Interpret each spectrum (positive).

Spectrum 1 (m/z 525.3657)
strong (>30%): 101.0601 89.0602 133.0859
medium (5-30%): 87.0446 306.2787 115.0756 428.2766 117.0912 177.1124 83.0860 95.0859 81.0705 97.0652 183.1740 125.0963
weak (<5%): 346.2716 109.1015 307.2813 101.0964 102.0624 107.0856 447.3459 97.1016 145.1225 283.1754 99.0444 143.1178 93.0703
Low-mass fragments fit 125.0963 C8H13O+, 117.0912 C6H13O2+, 115.0756 C6H11O2+, 101.0601 C5H9O2+, 97.0652 C6H9O+, 95.0859 C7H11+, 89.0602 C4H9O2+, 87.0446 C4H7O2+, 83.0860 C6H11+, 81.0705 C6H9+. Candidate ion formulas, none certain: C25H54N2O7P+ (score 0.18, explains 84%). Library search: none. Observed at 4.8 min.

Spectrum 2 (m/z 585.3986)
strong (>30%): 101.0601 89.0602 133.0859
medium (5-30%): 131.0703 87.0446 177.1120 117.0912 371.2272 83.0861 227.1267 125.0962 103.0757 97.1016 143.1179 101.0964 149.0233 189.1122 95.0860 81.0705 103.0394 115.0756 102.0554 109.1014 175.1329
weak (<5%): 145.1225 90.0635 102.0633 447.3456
Candidate ion formulas, none certain: C32H57O9+ (score 0.73, explains 93%). If right, neutral C32H56O9, [M+H]+. If C32H57O9+: peaks explained: 371.2272 C16H35O9+, 189.1122 C9H17O4+, 175.1329 C9H19O3+, 149.0233 C8H5O3+, 145.1225 C8H17O2+, 131.0703 C6H11O3+, 125.0962 C8H13O+, 117.0912 C6H13O2+, 115.0756 C6H11O2+, 109.1014 C8H13+, 103.0757 C5H11O2+, 103.0394 C4H7O3+, 101.0964 C6H13O+, 101.0601 C5H9O2+, 97.1016 C7H13+, 95.0860 C7H11+, 87.0446 C4H7O2+, 83.0861 C6H11+, 81.0705 C6H9+. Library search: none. Observed at 4.8 min.

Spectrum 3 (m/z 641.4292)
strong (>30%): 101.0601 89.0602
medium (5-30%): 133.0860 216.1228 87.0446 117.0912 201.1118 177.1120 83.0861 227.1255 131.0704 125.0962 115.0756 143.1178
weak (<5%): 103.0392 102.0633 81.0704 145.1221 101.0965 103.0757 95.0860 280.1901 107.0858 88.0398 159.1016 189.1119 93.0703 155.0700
Low-mass fragments fit 131.0704 C6H11O3+, 125.0962 C8H13O+, 117.0912 C6H13O2+, 115.0756 C6H11O2+, 101.0601 C5H9O2+, 89.0602 C4H9O2+, 87.0446 C4H7O2+, 83.0861 C6H11+. No confident formula. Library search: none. Observed at 4.8 min.

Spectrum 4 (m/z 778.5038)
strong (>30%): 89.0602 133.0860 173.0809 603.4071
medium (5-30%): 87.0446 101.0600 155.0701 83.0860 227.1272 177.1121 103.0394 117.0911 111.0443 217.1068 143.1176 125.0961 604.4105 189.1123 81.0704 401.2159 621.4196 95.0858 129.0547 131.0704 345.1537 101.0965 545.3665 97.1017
Low-mass fragments fit 131.0704 C6H11O3+, 129.0547 C6H9O3+, 125.0961 C8H13O+, 117.0911 C6H13O2+, 111.0443 C6H7O2+, 103.0394 C4H7O3+, 101.0965 C6H13O+, 101.0600 C5H9O2+, 97.1017 C7H13+, 95.0858 C7H11+, 89.0602 C4H9O2+, 87.0446 C4H7O2+, 83.0860 C6H11+, 81.0704 C6H9+. No confident formula. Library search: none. Observed at 4.9 min.

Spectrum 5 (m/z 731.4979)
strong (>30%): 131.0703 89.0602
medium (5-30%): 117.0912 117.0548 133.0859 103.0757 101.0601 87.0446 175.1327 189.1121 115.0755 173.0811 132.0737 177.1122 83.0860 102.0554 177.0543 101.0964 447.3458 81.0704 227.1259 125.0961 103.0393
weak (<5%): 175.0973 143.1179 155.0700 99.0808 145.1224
Low-mass fragments fit 131.0703 C6H11O3+, 125.0961 C8H13O+, 117.0912 C6H13O2+, 117.0548 C5H9O3+, 115.0755 C6H11O2+, 103.0757 C5H11O2+, 103.0393 C4H7O3+, 102.0554 C4H8NO2+, 101.0964 C6H13O+, 101.0601 C5H9O2+, 89.0602 C4H9O2+, 87.0446 C4H7O2+, 83.0860 C6H11+, 81.0704 C6H9+. No confident formula. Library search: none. Observed at 4.9 min.

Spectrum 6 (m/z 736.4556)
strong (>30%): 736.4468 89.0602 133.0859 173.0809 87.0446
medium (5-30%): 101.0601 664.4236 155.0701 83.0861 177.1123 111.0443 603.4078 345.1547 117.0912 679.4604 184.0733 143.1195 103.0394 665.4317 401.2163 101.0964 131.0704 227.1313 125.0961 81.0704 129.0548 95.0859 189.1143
Low-mass fragments fit 131.0704 C6H11O3+, 129.0548 C6H9O3+, 125.0961 C8H13O+, 117.0912 C6H13O2+, 111.0443 C6H7O2+, 103.0394 C4H7O3+, 101.0964 C6H13O+, 101.0601 C5H9O2+, 95.0859 C7H11+, 89.0602 C4H9O2+, 87.0446 C4H7O2+, 83.0861 C6H11+, 81.0704 C6H9+. No confident formula. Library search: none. Observed at 4.9 min.

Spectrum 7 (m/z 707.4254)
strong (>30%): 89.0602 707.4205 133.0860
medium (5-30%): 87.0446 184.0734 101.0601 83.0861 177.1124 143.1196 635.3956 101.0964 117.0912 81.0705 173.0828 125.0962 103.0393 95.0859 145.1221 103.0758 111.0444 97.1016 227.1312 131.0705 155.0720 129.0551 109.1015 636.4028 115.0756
Low-mass fragments fit 173.0828 C9H9N4+, 131.0705 C6H11O3+, 129.0551 C6H9O3+, 125.0962 C8H13O+, 117.0912 C6H13O2+, 115.0756 C6H11O2+, 111.0444 C6H7O2+, 109.1015 C8H13+, 103.0758 C5H11O2+, 103.0393 C4H7O3+, 101.0964 C6H13O+, 101.0601 C5H9O2+, 97.1016 C7H13+, 95.0859 C7H11+, 89.0602 C4H9O2+, 87.0446 C4H7O2+, 83.0861 C6H11+, 81.0705 C6H9+. No confident formula. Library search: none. Observed at 4.9 min.

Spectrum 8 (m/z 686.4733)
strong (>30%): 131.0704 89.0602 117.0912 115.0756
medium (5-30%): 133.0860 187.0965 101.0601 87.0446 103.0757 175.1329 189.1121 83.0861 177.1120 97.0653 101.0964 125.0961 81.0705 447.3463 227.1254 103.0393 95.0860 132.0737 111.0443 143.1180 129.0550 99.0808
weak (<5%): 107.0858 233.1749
Low-mass fragments fit 143.1180 C7H15N2O+, 131.0704 C6H11O3+, 129.0550 C6H9O3+, 125.0961 C8H13O+, 117.0912 C6H13O2+, 115.0756 C6H11O2+, 111.0443 C6H7O2+, 103.0757 C5H11O2+, 103.0393 C4H7O3+, 101.0964 C6H13O+, 101.0601 C5H9O2+, 99.0808 C6H11O+, 97.0653 C6H9O+, 95.0860 C7H11+, 89.0602 C4H9O2+, 87.0446 C4H7O2+, 83.0861 C6H11+, 81.0705 C6H9+. No confident formula. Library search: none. Observed at 4.9 min.

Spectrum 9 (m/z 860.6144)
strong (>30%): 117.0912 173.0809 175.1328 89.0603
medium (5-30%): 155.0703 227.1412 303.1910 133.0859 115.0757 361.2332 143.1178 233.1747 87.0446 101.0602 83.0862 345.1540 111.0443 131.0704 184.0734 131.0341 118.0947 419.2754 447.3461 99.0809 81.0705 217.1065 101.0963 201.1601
Low-mass fragments fit 155.0703 C8H11O3+, 143.1178 C7H15N2O+, 131.0704 C6H11O3+, 131.0341 C5H7O4+, 117.0912 C6H13O2+, 115.0757 C6H11O2+, 111.0443 C6H7O2+, 101.0963 C6H13O+, 101.0602 C5H9O2+, 99.0809 C6H11O+, 89.0603 C4H9O2+, 87.0446 C4H7O2+, 83.0862 C6H11+, 81.0705 C6H9+. No confident formula. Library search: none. Observed at 4.9 min.

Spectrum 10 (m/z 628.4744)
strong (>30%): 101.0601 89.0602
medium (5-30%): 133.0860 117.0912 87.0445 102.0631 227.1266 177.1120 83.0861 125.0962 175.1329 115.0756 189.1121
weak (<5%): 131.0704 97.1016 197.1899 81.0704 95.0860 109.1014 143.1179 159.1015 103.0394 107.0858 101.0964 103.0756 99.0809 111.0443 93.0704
Low-mass fragments fit 125.0962 C8H13O+, 117.0912 C6H13O2+, 115.0756 C6H11O2+, 101.0601 C5H9O2+, 89.0602 C4H9O2+, 87.0445 C4H7O2+, 83.0861 C6H11+. No confident formula. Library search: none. Observed at 5.0 min.

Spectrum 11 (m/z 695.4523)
strong (>30%): 695.4556 [precursor] 89.0602 [C4H9O2+] 133.0859
medium (5-30%): 101.0601 [C5H9O2+] 87.0446 [C4H7O2+] 115.0755 [C6H11O2+] 117.0912 [C6H13O2+] 83.0861 [C6H11+] 263.2366 [C18H31O+] 95.0859 [C7H11+] 245.2262 [C18H29+] 81.0704 [C6H9+] 109.1015 [C8H13+] 107.0859 [C8H11+] 177.1121 97.0652 [C6H9O+] 184.0732 [C9H12O4+•] 131.0704 [C6H11O3+] 337.2735 [C21H37O3+] 125.0964 [C8H13O+] 121.1013 [C9H13+] 93.0704 [C7H9+] 143.1195 97.1016 [C7H13+] 101.0965 [C6H13O+] 189.1143 173.0828 447.3471
Tentative composition C33H68NaO13+. This ion alone may not settle the call. Observed at 5.0 min.

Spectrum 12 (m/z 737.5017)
strong (>30%): 737.5011 [precursor]
weak (<5%): 89.0602 [C4H9O2+] 133.0860 101.0602 [C5H9O2+] 87.0446 [C4H7O2+] 83.0861 [C6H11+] 117.0913 [C6H13O2+] 81.0704 [C6H9+] 143.1177 177.1118 125.0961 [C8H13O+] 95.0859 [C7H11+]
Tentatively PPG (12), CC(O)COC(C)COC(C)COC(C)COC(C)COC(C)COC(C)COC(C)COC(C)COC(C)COC(C)COC(C)CO (C36H74O13, [M+Na]+). Class: Organooxygen compounds. This ion alone may not settle the call. Observed at 5.1 min.

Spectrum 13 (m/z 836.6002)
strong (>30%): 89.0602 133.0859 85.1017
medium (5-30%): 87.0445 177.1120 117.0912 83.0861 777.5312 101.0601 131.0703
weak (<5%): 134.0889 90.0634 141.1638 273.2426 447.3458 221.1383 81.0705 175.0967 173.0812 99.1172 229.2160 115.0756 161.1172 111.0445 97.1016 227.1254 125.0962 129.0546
Low-mass fragments fit 131.0703 C6H11O3+, 117.0912 C6H13O2+, 101.0601 C5H9O2+, 89.0602 C4H9O2+, 87.0445 C4H7O2+, 85.1017 C6H13+, 83.0861 C6H11+. No confident formula. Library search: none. Observed at 5.1 min.

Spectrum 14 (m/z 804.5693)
strong (>30%): 131.0702 [C6H11O3+] 117.0912 [C6H13O2+]
medium (5-30%): 103.0756 [C5H11O2+] 175.1327 [C9H19O3+] 189.1119 [C9H17O4+] 132.0735 115.0755 [C6H11O2+]
weak (<5%): 89.0602 [C4H9O2+] 233.1742 447.3463 133.0858 101.0600 87.0445 99.0808 247.1534 101.0964 118.0945 83.0860 81.0704 176.1361 97.0652 85.0653 227.1269 448.3495 229.1426 157.1221 187.0965 111.0442
Likely formula C39H78O15 ([M+NH4]+, ion C39H82NO15+). Observed at 5.1 min.
Possible structures for C39H78O15 [M+NH4]+ (probability): CC(O)COC(C)COC(C)COC(C)COC(C)COC(C)COC(C)COC(C)COC(C)COC(C)COC(C)COC(C)COC(C)C(=O)O (in silico) (0.07) | CC(O)COC(C)COC(C)COC(C)COC(C)COC(C)COC(C)COC(C)COC(C)COC(C)COC(C)COC(C)COCCC(=O)O (0.06) | other (0.87)

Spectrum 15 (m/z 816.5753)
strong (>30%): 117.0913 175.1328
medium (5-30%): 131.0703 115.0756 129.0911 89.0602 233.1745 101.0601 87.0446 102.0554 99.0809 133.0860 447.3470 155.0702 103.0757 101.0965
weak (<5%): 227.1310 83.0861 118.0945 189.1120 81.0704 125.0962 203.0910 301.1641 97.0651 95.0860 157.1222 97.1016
Low-mass fragments fit 155.0702 C8H11O3+, 131.0703 C6H11O3+, 129.0911 C7H13O2+, 117.0913 C6H13O2+, 115.0756 C6H11O2+, 103.0757 C5H11O2+, 102.0554 C4H8NO2+, 101.0965 C6H13O+, 101.0601 C5H9O2+, 99.0809 C6H11O+, 89.0602 C4H9O2+, 87.0446 C4H7O2+. No confident formula. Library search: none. Observed at 5.1 min.

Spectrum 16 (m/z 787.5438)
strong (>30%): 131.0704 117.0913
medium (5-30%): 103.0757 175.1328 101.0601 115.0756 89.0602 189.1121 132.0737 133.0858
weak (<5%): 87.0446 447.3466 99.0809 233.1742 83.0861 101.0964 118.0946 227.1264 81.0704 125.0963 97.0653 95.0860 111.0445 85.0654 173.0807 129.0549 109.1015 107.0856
Low-mass fragments fit 131.0704 C6H11O3+, 117.0913 C6H13O2+, 115.0756 C6H11O2+, 103.0757 C5H11O2+, 101.0601 C5H9O2+, 89.0602 C4H9O2+. No confident formula. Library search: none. Observed at 5.1 min.

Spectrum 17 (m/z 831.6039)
strong (>30%): 117.0912 [C6H13O2+] 175.1328 [C9H19O3+]
medium (5-30%): 115.0756 [C6H11O2+] 233.1745 [C12H25O4+] 89.0602 [C4H9O2+ (piece *COC(C)CO)] 118.0945 99.0808 [C6H11O+] 101.0964 [C6H13O+]
weak (<5%): 87.0446 [C4H7O2+] 133.0859 447.3460 97.0652 157.1222 176.1361 101.0601 81.0704 159.1377 83.0860 116.0787 177.1121 173.1175 234.1775 291.2183 448.3481 131.0703
Likely CC(O)COC(C)COC(C)COC(C)COC(C)COC(C)COC(C)COC(C)COC(C)COC(C)COC(C)COC(C)COC(C)COC(C)CO (C42H86O15, [M+H]+). Class: Organooxygen compounds. Observed at 5.2 min.
Possible structures for C42H86O15 [M+H]+ (probability): CC(O)COC(C)COC(C)COC(C)COC(C)COC(C)COC(C)COC(C)COC(C)COC(C)COC(C)COC(C)COC(C)COC(C)CO (0.74) | OCCCOCCCOCCCOCCCOCCCOCCCOCCCOCCCOCCCOCCCOCCCOCCCOCCCOCCCO (0.03) | other (0.23)

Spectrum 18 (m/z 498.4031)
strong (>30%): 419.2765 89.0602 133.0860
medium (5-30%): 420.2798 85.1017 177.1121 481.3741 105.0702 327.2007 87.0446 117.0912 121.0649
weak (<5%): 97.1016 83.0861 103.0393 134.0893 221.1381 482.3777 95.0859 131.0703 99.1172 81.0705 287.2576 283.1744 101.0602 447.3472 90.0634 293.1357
Low-mass fragments fit 121.0649 C8H9O+, 117.0912 C6H13O2+, 105.0702 C8H9+, 89.0602 C4H9O2+, 87.0446 C4H7O2+, 85.1017 C6H13+. No confident formula. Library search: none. Observed at 5.3 min.

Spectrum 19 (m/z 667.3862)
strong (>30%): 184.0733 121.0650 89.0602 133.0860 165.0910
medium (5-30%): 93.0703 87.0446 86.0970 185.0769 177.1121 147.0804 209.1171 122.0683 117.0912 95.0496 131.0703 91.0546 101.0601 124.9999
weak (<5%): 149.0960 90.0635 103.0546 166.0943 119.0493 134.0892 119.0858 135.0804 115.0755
Low-mass fragments fit 131.0703 C6H11O3+, 121.0650 C8H9O+, 117.0912 C6H13O2+, 101.0601 C5H9O2+, 95.0496 C6H7O+, 93.0703 C7H9+, 91.0546 C7H7+, 89.0602 C4H9O2+, 87.0446 C4H7O2+, 86.0970 C5H12N+. No confident formula. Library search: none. Observed at 5.4 min.

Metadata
Organism: Homo sapiens
MS platform: Q Exactive
Preparation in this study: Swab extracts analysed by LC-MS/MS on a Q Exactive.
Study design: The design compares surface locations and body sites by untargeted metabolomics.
Area: left
Material: skin swab
Data set: MS Human habitat Group 3
Tags: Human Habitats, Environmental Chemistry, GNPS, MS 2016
